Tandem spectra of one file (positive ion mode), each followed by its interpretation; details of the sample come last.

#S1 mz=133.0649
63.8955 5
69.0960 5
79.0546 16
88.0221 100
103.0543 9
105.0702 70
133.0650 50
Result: Neutral losses: CO to 105.0702. Peaks explained: 105.0702 C8H9+, 103.0543 C8H7+, 79.0546 C6H7+. Composition C9H9O+; not identified further. Retention 2.1 min.

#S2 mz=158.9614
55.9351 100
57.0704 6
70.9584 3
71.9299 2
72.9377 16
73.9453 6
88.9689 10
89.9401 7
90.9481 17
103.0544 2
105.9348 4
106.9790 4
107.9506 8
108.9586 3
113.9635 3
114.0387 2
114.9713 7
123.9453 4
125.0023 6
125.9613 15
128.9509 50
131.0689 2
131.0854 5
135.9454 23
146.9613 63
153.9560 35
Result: Likely inorganic or metal-containing ion. Confidence 0.80. Retention 2.1 min.

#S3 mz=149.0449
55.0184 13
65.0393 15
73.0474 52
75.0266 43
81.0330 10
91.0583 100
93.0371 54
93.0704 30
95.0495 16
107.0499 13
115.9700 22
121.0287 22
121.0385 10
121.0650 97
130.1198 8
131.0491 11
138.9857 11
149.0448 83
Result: Fragments with one fitting formula: 95.0495 C6H7O+. Retention 2.1 min.

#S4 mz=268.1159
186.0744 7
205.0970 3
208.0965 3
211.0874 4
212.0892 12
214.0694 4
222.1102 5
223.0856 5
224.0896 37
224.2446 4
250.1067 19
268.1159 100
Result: Neutral losses: H2O to 250.1067, CH2O2 to 222.1102. Composition C16H15N2O2+; not identified further. What was isolated is the M+1 isotope of that ion. Retention 2.3 min.

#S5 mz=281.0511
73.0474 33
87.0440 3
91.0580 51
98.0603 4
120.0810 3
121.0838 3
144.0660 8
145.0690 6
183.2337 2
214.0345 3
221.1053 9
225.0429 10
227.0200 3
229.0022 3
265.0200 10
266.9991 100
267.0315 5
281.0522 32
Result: Likely siloxane background ion. Confidence 0.95. Retention 2.3 min.

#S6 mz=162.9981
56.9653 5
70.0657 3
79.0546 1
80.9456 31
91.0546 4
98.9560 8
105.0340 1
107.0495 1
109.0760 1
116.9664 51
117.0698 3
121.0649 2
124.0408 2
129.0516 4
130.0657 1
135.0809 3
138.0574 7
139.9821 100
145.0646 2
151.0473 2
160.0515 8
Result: Likely inorganic or metal-containing ion. Confidence 0.80. Retention 2.3 min.

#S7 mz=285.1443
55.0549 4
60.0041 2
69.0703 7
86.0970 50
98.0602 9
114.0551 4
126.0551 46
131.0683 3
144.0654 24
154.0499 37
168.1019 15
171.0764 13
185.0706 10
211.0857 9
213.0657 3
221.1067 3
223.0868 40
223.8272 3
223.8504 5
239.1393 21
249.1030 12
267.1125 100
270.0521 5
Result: Neutral losses: CH2O2 to 239.1393. Fragment formulas: 126.0551 C6H8NO2+, 86.0970 C5H12N+. Ion formula probably C13H21N2O5+. Confidence 0.55. Retention 2.4 min.
Possible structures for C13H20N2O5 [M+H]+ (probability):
- CCC(C)C(NC(=O)CCN1C(=O)CCC1=O)C(=O)O 0.06
- CCC(C)C(NC(=O)C(C)N1C(=O)CCC1=O)C(=O)O 0.04
- none of these 0.90

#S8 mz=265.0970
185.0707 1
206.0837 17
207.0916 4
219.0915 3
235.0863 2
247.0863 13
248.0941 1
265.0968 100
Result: Neutral losses: H2O to 247.0863, CH2O to 235.0863, CH2O2 to 219.0915. Main product ions: 247.0863 C16H11N2O+, 235.0863 C15H11N2O+, 219.0915 C15H11N2+, 207.0916 C14H11N2+. [M+H]+ of C16H12N2O2, probably Perlolyrine, OCc1ccc(-c2nccc3c2[nH]c2ccccc23)o1. Confidence 0.74. Retention 2.4 min.
Possible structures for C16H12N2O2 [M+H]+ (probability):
- Perlolyrine, OCc1ccc(-c2nccc3c2[nH]c2ccccc23)o1 0.74
- none of these 0.26

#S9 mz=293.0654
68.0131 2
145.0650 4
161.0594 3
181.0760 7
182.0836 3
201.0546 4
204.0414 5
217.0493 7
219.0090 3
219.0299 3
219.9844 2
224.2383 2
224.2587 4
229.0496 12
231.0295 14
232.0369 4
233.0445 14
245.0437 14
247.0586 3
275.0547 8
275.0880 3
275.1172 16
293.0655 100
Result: Neutral losses: H2O to 275.0547, C2H4O2 to 233.0445, CH2O2 + H2O to 229.0496. Assigned ions: 233.0445 C12H9O5+, 231.0295 C12H7O5+, 229.0496 C13H9O4+. C14H13O7+; most likely C14H12O7 as [M+H]+. No structure assigned. Confidence 0.95. Retention 2.4 min.

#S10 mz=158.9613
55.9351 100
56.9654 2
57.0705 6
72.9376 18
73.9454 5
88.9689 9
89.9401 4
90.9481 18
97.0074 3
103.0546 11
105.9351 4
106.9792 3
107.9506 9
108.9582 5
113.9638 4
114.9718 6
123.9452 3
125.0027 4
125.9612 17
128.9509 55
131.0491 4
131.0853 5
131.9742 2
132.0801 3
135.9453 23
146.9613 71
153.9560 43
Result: Likely inorganic or metal-containing ion. Confidence 0.80. Retention 2.5 min.

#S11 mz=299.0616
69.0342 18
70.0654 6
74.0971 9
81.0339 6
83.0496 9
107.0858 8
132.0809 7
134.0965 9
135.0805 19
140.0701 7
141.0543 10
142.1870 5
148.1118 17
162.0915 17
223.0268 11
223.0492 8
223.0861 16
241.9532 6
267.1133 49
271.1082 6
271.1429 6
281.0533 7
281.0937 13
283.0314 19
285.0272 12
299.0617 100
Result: Fragments with one fitting formula: 83.0496 C5H7O+, 81.0339 C5H5O+, 70.0654 C4H8N+. Retention 2.5 min.

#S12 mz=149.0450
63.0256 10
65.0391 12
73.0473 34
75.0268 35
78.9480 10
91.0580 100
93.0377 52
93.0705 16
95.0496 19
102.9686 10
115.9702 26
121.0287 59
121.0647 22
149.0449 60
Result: Fragments with one fitting formula: 95.0496 C6H7O+. Retention 2.7 min.

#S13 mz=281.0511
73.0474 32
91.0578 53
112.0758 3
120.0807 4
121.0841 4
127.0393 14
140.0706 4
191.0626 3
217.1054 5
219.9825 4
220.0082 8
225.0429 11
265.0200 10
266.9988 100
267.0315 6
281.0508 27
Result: Likely siloxane background ion. Confidence 0.95. Retention 2.7 min.

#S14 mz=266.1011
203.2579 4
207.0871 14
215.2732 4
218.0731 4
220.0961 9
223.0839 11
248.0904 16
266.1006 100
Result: Neutral losses: H2O to 248.0904, CH2O2 to 220.0961. Ion formula probably C16H13N2O2+. What was isolated is the M+1 isotope of that ion. Retention 2.8 min.

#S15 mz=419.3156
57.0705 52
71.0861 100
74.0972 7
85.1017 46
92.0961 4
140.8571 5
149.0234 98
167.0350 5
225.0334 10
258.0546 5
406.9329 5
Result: Assigned ions: 149.0234 C8H5O3+, 85.1017 C6H13+, 71.0861 C5H11+, 57.0705 C4H9+. C26H43O4+; most likely C26H42O4 as [M+H]+. No structure assigned. Class: Benzene and substituted derivatives. Confidence 0.97. Retention 2.9 min.
Possible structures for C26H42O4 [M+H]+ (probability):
- Diisononyl phthalate, CC(C)CCCCCCOC(=O)c1ccccc1C(=O)OCCCCCCC(C)C 0.30
- Bis(3,5,5-trimethylhexyl) phthalate, CC(CCOC(=O)c1ccccc1C(=O)OCCC(C)CC(C)(C)C)CC(C)(C)C 0.05
- bis(2,4-dimethylheptyl) benzene-1,2-dicarboxylate, CCCC(C)CC(C)COC(=O)c1ccccc1C(=O)OCC(C)CC(C)CCC 0.03
- none of these 0.62

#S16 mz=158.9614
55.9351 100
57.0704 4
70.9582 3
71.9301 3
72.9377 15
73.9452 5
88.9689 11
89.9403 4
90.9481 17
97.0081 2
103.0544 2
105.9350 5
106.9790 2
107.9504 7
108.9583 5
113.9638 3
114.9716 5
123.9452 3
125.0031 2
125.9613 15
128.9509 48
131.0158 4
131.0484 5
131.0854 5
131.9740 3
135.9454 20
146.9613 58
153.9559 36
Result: Likely inorganic or metal-containing ion. Confidence 0.80. Retention 2.9 min.

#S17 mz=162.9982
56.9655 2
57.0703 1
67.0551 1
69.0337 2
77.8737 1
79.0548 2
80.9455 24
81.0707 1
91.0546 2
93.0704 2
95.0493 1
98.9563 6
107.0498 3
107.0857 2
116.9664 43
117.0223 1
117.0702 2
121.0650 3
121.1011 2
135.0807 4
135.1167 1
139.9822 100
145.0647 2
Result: Likely inorganic or metal-containing ion. Confidence 0.80. Retention 2.9 min.

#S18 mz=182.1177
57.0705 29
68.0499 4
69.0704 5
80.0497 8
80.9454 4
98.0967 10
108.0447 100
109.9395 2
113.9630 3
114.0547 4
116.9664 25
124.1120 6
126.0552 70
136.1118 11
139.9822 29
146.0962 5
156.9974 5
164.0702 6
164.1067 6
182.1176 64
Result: Neutral losses: CH2O2 to 136.1118, C4H8 to 126.0552. C10H16NO2+; most likely C10H15NO2 as [M+H]+. No structure assigned. Confidence 0.86. Retention 2.9 min.
Possible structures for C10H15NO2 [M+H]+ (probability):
- Phlebopine A, CC(C)Cn1c(C=O)ccc1CO 0.14
- CC(C)(C)n1c(C=O)ccc1CO (in silico) 0.03
- none of these 0.83

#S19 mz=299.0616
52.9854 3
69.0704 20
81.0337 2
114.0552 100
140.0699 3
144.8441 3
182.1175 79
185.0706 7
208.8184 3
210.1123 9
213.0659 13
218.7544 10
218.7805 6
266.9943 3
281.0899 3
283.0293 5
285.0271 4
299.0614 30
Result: Ion formula probably C12H16N2O3PS+. A better scan would help confirm this. Retention 2.9 min.

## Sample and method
Organisms in the study include: Botrytis cinerea, Bacillus subtilis
Acquired on: Q Exactive HF
Preparation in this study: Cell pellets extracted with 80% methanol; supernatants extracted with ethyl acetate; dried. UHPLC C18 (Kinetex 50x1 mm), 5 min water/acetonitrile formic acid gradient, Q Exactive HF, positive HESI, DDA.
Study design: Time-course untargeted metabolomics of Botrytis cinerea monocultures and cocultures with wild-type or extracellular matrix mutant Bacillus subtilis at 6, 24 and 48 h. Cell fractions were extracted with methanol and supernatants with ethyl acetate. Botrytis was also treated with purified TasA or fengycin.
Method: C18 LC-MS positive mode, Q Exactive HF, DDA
Study: Botrytis-Bacillus - Interaction
